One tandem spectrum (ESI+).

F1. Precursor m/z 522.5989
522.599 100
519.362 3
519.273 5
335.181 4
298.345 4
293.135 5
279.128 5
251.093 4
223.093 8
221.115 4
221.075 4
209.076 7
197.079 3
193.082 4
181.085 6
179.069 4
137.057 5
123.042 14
Best ion formula, uncertain: C36H76N+. A better scan would help confirm this. It comes off at 739 s.

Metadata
Organism or sample type: Homo sapiens
MS platform: maXis
Preparation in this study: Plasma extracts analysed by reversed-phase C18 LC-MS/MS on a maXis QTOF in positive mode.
Material: blood plasma
Method: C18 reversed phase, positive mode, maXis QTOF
Title: ONR - Human-Plasma - QTOF
